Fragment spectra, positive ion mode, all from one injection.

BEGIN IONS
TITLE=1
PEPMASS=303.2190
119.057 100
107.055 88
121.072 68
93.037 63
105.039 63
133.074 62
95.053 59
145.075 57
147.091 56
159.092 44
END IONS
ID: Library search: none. Formula: undetermined. RT 3.6 min.

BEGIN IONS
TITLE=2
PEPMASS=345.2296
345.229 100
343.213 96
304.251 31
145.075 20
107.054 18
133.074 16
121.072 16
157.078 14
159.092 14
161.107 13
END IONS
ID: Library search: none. Formula: undetermined. Low-mass fragments fit 161.107 C10H13N2+, 159.092 C10H11N2+. RT 3.8 min.

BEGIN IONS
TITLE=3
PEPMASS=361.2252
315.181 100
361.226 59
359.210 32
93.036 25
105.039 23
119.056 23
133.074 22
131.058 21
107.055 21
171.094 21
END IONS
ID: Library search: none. Formula: undetermined. RT 3.7 min.

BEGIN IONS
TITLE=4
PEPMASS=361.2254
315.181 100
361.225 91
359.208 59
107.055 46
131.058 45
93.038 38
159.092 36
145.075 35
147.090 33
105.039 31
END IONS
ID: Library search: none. Formula: undetermined. Low-mass fragments fit 159.092 C10H11N2+. RT 3.8 min.

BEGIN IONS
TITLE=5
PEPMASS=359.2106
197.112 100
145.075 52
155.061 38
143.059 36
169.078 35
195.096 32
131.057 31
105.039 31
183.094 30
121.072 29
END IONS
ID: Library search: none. Formula: undetermined. Low-mass fragments fit 155.061 C10H7N2+. RT 3.8 min.

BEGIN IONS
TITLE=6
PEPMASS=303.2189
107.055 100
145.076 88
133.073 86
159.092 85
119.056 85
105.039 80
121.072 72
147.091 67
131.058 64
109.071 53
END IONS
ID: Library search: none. Formula: undetermined. Low-mass fragments fit 145.076 C9H9N2+. RT 4.0 min.

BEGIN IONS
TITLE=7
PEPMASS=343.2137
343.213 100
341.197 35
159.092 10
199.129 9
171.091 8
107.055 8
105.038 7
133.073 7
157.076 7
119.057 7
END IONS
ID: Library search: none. Formula: undetermined. Low-mass fragments fit 171.091 C11H11N2+, 157.076 C10H9N2+. RT 4.0 min.

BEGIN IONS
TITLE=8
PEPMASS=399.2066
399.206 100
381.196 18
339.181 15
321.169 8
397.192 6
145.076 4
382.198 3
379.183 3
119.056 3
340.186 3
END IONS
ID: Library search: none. Formula: undetermined. Losses from the precursor: H2O to 381.196. Low-mass fragments fit 145.076 C9H9N2+. RT 3.9 min.

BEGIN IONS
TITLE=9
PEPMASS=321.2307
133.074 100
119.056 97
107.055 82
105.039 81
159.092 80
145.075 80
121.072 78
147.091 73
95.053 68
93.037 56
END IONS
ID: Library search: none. Formula: undetermined. RT 3.7 min.

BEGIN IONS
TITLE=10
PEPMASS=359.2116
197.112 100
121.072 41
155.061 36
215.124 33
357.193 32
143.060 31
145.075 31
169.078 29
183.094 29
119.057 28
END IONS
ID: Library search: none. Formula: undetermined. Low-mass fragments fit 155.061 C10H7N2+. RT 3.9 min.

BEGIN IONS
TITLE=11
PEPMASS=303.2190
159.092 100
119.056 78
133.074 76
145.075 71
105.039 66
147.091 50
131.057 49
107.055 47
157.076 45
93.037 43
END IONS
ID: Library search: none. Formula: undetermined. Low-mass fragments fit 157.076 C10H9N2+. RT 3.7 min.

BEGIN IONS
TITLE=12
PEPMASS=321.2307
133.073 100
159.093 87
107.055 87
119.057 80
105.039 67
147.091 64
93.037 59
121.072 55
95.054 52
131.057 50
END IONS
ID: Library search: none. Formula: undetermined. RT 3.6 min.

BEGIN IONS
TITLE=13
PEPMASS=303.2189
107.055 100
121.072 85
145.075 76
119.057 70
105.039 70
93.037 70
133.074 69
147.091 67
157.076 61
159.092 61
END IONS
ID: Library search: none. Formula: undetermined. Low-mass fragments fit 159.092 C10H11N2+, 157.076 C10H9N2+, 145.075 C9H9N2+. RT 3.9 min.

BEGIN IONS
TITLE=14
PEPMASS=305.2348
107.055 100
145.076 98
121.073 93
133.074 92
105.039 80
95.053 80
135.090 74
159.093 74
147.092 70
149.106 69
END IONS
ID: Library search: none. Formula: undetermined. Low-mass fragments fit 145.076 C9H9N2+. RT 3.8 min.

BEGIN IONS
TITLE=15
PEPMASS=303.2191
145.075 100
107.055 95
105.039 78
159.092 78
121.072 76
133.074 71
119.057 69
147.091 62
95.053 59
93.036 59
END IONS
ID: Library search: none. Formula: undetermined. Low-mass fragments fit 159.092 C10H11N2+. RT 4.0 min.

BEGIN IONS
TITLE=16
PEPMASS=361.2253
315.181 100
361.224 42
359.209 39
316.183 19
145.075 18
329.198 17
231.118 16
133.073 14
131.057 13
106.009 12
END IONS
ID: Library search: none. Ranked ion formulas (unconfirmed): C19H29N4O3+ (score 0.32, explains 57%). Losses from the precursor: CH4O to 329.198. Low-mass fragments fit 145.075 C9H9N2+. RT 3.6 min.

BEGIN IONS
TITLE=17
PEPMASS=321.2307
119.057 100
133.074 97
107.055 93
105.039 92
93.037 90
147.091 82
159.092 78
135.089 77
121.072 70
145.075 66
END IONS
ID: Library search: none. Formula: undetermined. RT 3.6 min.

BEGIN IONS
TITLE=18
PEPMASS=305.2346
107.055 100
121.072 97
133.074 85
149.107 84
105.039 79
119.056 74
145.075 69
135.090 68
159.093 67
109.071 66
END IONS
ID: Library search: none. Formula: undetermined. Low-mass fragments fit 149.107 C9H13N2+. RT 3.7 min.

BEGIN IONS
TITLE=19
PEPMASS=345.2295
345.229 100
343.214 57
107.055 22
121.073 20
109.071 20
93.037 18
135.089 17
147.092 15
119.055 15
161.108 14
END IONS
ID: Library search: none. Formula: undetermined. RT 3.7 min.

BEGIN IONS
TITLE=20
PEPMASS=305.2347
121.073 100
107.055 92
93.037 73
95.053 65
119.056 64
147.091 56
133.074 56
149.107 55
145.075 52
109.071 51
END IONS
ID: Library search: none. Formula: undetermined. RT 3.8 min.

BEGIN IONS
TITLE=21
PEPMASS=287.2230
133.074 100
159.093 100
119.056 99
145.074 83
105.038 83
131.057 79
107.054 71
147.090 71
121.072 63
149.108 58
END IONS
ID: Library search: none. Formula: undetermined. Low-mass fragments fit 149.108 C9H13N2+. RT 3.6 min.

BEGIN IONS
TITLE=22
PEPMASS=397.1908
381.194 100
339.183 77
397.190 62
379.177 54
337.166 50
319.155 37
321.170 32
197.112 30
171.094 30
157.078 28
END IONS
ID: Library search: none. Formula: undetermined. RT 3.8 min.

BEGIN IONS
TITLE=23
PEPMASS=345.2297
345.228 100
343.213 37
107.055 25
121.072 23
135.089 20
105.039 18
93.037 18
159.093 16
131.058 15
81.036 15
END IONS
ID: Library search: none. Formula: undetermined. RT 3.7 min.

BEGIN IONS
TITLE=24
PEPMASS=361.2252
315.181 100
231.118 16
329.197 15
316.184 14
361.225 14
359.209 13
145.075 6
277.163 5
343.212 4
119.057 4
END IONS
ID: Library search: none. Ranked ion formulas (unconfirmed): C19H29N4O3+ (score 0.32, explains 57%). Losses from the precursor: CH4O to 329.197. RT 3.6 min.

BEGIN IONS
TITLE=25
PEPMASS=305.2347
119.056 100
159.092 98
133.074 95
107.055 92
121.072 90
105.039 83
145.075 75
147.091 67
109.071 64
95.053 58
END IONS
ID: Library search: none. Formula: undetermined. Low-mass fragments fit 159.092 C10H11N2+. RT 3.7 min.

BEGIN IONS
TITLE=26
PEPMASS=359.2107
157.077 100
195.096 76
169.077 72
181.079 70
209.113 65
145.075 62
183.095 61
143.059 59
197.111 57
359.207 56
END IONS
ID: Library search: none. Formula: undetermined. RT 4.0 min.

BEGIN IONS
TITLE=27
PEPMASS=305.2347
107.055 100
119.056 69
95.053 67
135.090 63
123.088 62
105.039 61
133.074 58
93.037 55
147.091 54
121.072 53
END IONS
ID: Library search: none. Formula: undetermined. RT 3.6 min.

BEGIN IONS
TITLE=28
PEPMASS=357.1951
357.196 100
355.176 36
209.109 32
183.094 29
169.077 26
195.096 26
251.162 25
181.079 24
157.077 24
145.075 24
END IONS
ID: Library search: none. Formula: undetermined. Low-mass fragments fit 157.077 C10H9N2+, 145.075 C9H9N2+. RT 3.6 min.

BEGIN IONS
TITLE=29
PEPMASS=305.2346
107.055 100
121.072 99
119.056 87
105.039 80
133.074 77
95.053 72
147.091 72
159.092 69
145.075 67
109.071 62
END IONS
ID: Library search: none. Formula: undetermined. RT 3.7 min.

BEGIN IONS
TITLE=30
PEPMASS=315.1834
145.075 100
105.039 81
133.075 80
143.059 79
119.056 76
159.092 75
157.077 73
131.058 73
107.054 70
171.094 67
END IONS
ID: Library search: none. Formula: undetermined. Low-mass fragments fit 159.092 C10H11N2+. RT 3.9 min.

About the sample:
Organism: Sarcophyton glaucum
Instrument: maXis
This injection: material: soft coral crude extract; setting: Short Drop-Off; extract: dichloromethane-methanol (1:1); strain: S. glaucum clade F; latitude and longitude as deposited: 7.27 N, 134.53 E; method: C18 reverse phase, ESI positive, maXis
Data set: Sarcophyton coral samples from Palau
MassIVE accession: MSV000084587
